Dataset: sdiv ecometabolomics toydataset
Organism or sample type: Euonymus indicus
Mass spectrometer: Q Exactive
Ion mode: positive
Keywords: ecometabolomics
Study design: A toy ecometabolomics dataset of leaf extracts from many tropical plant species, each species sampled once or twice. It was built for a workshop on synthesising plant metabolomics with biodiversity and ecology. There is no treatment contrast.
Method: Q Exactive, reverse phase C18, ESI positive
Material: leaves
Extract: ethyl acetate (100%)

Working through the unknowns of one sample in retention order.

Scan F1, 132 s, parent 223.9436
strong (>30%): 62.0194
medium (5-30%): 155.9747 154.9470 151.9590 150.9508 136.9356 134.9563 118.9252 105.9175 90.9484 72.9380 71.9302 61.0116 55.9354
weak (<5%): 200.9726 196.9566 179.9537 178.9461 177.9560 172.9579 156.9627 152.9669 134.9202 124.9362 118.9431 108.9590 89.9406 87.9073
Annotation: Likely inorganic or metal-containing ion. (p = 0.80)

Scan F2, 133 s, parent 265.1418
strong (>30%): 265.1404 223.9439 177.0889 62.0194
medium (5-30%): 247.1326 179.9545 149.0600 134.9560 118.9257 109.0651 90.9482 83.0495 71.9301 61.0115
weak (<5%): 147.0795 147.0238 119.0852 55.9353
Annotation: Ion formula probably C13H22NaO4+. This scan alone may not settle the call. Some main peaks are unassigned, so the spectrum may be mixed.

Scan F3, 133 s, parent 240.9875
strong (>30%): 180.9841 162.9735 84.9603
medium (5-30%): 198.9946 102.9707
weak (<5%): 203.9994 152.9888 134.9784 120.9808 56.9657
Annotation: Likely inorganic or metal-containing ion. This scan alone may not settle the call. (p = 0.78)

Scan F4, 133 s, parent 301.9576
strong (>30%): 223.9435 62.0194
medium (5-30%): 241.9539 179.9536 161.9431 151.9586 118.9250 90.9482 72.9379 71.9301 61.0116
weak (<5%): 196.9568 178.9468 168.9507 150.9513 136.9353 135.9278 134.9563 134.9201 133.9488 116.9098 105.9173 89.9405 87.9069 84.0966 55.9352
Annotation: Likely inorganic or metal-containing ion. (p = 0.80)

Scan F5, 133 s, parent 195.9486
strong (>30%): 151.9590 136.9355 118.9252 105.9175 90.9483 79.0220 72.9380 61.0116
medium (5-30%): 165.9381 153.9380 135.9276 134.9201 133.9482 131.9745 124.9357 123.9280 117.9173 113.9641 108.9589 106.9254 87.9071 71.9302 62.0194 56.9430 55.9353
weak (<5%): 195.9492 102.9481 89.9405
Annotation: Likely inorganic or metal-containing ion. (p = 0.80)

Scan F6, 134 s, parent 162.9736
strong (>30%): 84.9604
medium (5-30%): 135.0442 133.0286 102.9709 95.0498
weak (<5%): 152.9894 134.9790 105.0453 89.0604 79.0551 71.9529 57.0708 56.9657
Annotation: Reads as calcium adduct ion (CaC3H7O3S+). (p = 0.60)

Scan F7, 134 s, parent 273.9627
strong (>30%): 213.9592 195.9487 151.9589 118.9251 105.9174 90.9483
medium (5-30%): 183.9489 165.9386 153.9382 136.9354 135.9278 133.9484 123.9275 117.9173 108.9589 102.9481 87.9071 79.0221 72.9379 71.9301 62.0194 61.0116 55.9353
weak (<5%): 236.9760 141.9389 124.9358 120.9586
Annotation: Likely inorganic or metal-containing ion. (p = 0.80)

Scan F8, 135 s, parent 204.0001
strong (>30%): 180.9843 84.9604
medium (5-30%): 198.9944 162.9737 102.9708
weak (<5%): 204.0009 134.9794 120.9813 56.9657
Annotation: Likely inorganic or metal-containing ion. (p = 0.80)

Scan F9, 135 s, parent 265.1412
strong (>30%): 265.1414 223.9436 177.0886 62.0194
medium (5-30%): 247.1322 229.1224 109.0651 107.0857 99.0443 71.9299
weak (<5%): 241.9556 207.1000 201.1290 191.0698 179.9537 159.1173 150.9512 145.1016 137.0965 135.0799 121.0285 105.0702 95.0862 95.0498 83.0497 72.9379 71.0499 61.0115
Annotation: Ion formula probably C13H22NaO4+. This spectrum alone may not be enough to confirm it. (p = 0.62).
Assigned peaks: 95.0498 C6H7O+ | 95.0862 C7H11+ | 99.0443 C5H7O2+ | 105.0702 C8H9+ | 107.0857 C8H11+ | 109.0651 C7H9O+ | 135.0799 C9H11O+ | 145.1016 C11H13+ | 159.1173 C12H15+ | 177.0886 C9H14NaO2+ (C4H8O2 lost) | 247.1322 C13H20NaO3+ (H2O lost) | 265.1414 precursor

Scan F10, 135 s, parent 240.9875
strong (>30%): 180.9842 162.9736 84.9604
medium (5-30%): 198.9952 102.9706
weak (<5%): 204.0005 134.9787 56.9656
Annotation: Likely inorganic or metal-containing ion. (p = 0.80)

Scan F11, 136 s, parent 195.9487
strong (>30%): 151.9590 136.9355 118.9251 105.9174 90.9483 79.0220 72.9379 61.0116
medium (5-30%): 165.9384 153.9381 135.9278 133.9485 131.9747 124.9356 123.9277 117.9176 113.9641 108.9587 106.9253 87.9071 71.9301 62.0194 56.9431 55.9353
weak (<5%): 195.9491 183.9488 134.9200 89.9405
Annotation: Likely inorganic or metal-containing ion. (p = 0.80)

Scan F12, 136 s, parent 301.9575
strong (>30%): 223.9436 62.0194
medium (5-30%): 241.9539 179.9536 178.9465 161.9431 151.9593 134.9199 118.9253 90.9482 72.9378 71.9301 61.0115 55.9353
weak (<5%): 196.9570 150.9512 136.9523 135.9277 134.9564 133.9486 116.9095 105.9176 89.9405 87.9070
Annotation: Likely inorganic or metal-containing ion. (p = 0.80)

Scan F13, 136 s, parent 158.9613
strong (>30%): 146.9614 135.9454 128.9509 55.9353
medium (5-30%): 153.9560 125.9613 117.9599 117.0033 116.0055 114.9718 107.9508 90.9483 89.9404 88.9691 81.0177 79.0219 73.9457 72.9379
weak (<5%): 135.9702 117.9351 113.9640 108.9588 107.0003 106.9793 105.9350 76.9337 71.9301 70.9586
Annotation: Likely inorganic or metal-containing ion. (p = 0.80)

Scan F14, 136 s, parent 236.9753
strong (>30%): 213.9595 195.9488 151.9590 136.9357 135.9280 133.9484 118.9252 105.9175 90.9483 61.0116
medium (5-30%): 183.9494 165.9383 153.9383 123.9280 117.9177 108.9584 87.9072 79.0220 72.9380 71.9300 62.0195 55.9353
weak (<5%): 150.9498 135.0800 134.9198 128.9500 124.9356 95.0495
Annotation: Likely inorganic or metal-containing ion. (p = 0.80)

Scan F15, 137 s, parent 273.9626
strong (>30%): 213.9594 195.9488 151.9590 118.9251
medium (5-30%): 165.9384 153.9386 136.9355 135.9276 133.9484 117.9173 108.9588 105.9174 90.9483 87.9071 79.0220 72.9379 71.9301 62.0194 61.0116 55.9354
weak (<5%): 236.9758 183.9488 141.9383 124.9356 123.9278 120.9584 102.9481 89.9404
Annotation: Likely inorganic or metal-containing ion. (p = 0.80)

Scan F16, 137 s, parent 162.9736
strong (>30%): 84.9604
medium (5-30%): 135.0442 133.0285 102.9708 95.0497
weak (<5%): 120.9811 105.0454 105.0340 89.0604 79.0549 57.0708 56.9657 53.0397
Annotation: Reads as calcium adduct ion (CaC3H7O3S+). (p = 0.60)

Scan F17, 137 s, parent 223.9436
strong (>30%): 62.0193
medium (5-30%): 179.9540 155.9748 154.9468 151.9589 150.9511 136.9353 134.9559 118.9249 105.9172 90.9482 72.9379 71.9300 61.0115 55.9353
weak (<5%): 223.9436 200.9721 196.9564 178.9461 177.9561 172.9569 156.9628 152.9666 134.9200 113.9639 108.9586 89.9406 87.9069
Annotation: Likely inorganic or metal-containing ion. (p = 0.80)

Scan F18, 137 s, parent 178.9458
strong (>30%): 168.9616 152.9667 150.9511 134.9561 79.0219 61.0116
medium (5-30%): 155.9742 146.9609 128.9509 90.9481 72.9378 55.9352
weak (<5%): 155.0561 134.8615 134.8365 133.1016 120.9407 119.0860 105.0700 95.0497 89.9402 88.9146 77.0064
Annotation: Likely inorganic or metal-containing ion. (p = 0.80)

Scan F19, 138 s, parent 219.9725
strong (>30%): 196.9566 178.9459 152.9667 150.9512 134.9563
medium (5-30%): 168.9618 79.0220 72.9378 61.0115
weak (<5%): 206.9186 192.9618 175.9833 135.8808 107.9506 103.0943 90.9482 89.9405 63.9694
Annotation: Likely inorganic or metal-containing ion. (p = 0.80)
